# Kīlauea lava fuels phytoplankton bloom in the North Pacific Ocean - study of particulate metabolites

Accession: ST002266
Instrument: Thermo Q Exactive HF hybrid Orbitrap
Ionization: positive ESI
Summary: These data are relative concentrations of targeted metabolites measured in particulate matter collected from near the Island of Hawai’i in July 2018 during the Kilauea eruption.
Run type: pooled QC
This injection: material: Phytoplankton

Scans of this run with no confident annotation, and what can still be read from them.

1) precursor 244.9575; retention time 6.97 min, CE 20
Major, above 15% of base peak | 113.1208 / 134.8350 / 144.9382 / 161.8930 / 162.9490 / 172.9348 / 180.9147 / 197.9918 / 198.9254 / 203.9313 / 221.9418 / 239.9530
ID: Reads as inorganic or metal-containing ion. Confidence 0.80.

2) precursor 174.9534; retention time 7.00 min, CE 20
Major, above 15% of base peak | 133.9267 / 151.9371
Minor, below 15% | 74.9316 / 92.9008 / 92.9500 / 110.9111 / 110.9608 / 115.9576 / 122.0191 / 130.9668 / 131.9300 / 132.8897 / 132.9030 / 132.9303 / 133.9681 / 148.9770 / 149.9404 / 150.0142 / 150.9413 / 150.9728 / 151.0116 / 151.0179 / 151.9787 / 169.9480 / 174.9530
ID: Reads as inorganic or metal-containing ion. Confidence 0.80.

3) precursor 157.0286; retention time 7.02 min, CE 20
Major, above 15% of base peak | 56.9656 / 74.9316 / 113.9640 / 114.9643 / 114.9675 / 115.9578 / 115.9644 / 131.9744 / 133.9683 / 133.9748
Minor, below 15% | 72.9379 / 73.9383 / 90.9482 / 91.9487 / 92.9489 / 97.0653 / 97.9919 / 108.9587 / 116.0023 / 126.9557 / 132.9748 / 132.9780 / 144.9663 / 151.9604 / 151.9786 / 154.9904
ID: Reads as inorganic or metal-containing ion. Confidence 0.80. The spectrum may be mixed.

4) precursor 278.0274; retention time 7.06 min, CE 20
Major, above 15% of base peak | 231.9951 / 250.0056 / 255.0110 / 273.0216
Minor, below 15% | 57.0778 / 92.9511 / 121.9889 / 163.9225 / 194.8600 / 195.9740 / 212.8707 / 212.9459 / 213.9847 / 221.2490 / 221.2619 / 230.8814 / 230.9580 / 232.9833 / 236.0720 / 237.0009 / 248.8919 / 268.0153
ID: Reads as metal adduct ion. Confidence 0.59.

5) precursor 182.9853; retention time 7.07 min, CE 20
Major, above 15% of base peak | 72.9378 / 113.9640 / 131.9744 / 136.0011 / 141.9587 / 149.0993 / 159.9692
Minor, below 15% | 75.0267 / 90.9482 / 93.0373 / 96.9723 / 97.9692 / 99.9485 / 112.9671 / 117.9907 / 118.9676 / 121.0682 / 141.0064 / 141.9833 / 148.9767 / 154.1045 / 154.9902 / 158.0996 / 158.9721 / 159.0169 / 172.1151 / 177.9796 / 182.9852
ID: Reads as inorganic or metal-containing ion. Confidence 0.80.

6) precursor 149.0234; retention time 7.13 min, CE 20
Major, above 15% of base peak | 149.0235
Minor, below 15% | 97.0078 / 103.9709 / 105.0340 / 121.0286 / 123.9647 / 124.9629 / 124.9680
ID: Best ion formula, uncertain: C8H5O3+.

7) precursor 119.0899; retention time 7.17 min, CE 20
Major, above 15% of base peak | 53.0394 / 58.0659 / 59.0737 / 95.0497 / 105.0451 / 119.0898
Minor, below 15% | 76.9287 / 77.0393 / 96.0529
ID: No confident match or formula. The spectrum may be mixed.

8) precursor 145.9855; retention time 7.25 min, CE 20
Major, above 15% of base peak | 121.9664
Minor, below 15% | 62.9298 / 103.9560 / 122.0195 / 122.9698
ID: Reads as inorganic or metal-containing ion. Confidence 0.80.

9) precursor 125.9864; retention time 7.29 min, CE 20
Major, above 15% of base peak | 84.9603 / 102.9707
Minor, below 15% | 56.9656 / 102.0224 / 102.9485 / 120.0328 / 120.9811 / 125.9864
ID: Probably not a sample metabolite as such: calcium adduct ion, CaC3H4NO2+. Confidence 0.65.

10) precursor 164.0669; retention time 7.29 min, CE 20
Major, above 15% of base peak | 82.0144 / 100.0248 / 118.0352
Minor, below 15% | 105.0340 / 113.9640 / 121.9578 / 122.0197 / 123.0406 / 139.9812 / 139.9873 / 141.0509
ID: Probably not a sample metabolite as such: magnesium adduct ion, MgC6H10N3O+. Confidence 0.56.

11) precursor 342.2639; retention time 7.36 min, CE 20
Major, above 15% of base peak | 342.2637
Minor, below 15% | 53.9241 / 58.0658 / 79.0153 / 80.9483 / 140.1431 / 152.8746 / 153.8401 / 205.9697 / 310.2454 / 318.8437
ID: Best ion formula, uncertain: C19H36NO4+.

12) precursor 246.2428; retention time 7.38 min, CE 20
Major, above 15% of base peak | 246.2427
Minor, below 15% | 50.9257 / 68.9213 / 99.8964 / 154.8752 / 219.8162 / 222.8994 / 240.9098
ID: Best ion formula, uncertain: C14H32NO2+.

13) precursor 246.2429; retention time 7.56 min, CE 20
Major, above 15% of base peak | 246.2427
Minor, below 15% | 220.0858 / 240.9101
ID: The ion is C14H32NO2+. A better scan would help confirm this.

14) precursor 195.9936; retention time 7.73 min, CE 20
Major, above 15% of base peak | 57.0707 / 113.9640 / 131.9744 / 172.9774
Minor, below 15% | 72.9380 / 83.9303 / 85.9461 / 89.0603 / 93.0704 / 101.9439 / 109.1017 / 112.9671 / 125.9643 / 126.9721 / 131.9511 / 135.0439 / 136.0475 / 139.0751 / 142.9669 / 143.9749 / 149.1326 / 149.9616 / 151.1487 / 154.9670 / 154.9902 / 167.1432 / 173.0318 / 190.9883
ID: Reads as inorganic or metal-containing ion. Confidence 0.80. The spectrum may be mixed.

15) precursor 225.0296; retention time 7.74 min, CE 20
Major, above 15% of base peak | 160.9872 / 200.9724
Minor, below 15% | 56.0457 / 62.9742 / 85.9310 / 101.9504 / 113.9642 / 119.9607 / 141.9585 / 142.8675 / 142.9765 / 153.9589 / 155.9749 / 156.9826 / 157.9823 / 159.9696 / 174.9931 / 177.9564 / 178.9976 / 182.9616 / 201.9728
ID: Reads as inorganic or metal-containing ion. Confidence 0.80.

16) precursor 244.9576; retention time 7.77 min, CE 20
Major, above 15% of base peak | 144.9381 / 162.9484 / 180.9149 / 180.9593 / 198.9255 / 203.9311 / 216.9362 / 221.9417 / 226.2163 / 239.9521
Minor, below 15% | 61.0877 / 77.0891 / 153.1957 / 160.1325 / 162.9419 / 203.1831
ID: Reads as inorganic or metal-containing ion. Confidence 0.65.

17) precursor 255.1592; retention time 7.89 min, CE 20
Major, above 15% of base peak | 195.1380 [C12H19O2+ (loss of C2H4O2)] / 255.1589 [C14H23O4+ (precursor)]
Minor, below 15% | 57.8973 / 91.1119 / 137.0960 / 158.0270 / 193.1589 [C13H21O+ (loss of CH2O3)] / 214.0895 / 231.9709 / 231.9953 / 237.1484 / 237.1851 / 250.0048
ID: Best ion formula, uncertain: C14H23O4+. Confidence 0.81.

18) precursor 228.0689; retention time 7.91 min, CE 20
Major, above 15% of base peak | 71.0499 [C4H7O+] / 141.0004 [C6H5O2S+ (loss of C4H9NO)] / 158.0270 [C6H8NO2S+ (loss of C4H6O)] / 170.0271 [C7H8NO2S+ (loss of C3H6O)] / 172.0426 [C7H10NO2S+ (loss of C3H4O)] / 186.9563 / 218.8251
Minor, below 15% | 70.0658 [C4H8N+] / 80.0723 / 109.1021 [C8H13+] / 181.9509 / 204.9673 / 210.0585 [C10H12NO2S+ (loss of H2O)] / 218.8374 / 228.0695 [C10H14NO3S+ (precursor)]
ID: Likely formula C10H13NO3S ([M+H]+, ion C10H14NO3S+). Likely class: Benzene and substituted derivatives. Confidence 0.90.
Structure candidates for C10H13NO3S [M+H]+, most likely first: N-(3-oxobutyl)benzenesulfonamide, CC(=O)CCNS(=O)(=O)c1ccccc1 (36%); N-(4-oxobutyl)benzenesulfonamide, O=CCCCNS(=O)(=O)c1ccccc1 (6%); something else (58%)

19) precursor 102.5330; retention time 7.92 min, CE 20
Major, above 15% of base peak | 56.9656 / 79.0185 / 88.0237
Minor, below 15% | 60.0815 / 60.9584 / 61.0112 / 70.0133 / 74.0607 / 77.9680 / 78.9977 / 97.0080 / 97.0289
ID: Not annotated. The spectrum may be mixed.
